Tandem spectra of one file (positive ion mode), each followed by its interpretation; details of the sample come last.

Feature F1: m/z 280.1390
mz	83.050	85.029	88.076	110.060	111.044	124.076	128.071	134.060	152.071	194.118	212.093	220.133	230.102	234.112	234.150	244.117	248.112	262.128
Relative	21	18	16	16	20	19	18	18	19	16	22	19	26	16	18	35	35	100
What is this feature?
Likely formula C11H21NO7 ([M+H]+, ion C11H22NO7+). Estimated probability 0.82. RT 36 s.
Assigned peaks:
m/z 83.050 C5H7O+
m/z 85.029 C4H5O2+
m/z 88.076 C4H10NO+
m/z 110.060 C6H8NO+
m/z 111.044 C6H7O2+
m/z 124.076 C7H10NO+
m/z 128.071 C6H10NO2+
m/z 134.060 C8H8NO+
m/z 152.071 C8H10NO2+
m/z 212.093 C10H14NO4+ (CH8O3 lost)
m/z 230.102 C10H16NO5+ (CH6O2 lost)

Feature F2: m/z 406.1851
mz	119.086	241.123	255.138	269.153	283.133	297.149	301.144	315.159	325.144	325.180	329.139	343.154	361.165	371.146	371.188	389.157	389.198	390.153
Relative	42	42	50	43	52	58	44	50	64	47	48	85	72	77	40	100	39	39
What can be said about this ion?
Ion formula probably C21H28NO7+. Another ion of the same compound would help confirm this. Estimated probability 0.57. RT 365 s.
Assigned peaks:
m/z 119.086 C9H11+
m/z 241.123 C16H17O2+
m/z 255.138 C17H19O2+
m/z 283.133 C18H19O3+
m/z 297.149 C19H21O3+
m/z 301.144 C18H21O4+
m/z 315.159 C19H23O4+ (C2H5NO3 lost)
m/z 325.144 C20H21O4+ (CH7NO3 lost)
m/z 329.139 C19H21O5+ (C2H7NO2 lost)
m/z 343.154 C20H23O5+ (CH5NO2 lost)
m/z 361.165 C20H25O6+ (CH3NO lost)

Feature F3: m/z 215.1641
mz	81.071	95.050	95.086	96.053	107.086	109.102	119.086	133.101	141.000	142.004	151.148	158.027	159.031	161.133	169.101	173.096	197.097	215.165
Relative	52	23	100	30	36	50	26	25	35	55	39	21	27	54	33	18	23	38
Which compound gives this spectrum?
Likely formula C12H22O3 ([M+H]+, ion C12H23O3+). Estimated probability 0.74. RT 503 s.
Assigned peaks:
m/z 81.071 C6H9+
m/z 95.050 C6H7O+
m/z 95.086 C7H11+
m/z 107.086 C8H11+
m/z 109.102 C8H13+
m/z 119.086 C9H11+ (C3H12O3 lost)
m/z 133.101 C10H13+ (C2H10O3 lost)
m/z 151.148 C11H19+ (CH2O2 + H2O lost)
m/z 161.133 C12H17+ (3 H2O lost)
m/z 215.165 C12H23O3+ (precursor)

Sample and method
Source given for the study: environmental samples
MS platform: Q Exactive
Preparation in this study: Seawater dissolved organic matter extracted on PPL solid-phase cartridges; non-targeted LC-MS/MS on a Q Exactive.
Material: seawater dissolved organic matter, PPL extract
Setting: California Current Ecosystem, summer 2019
Extract: PPL solid-phase extraction
Dataset: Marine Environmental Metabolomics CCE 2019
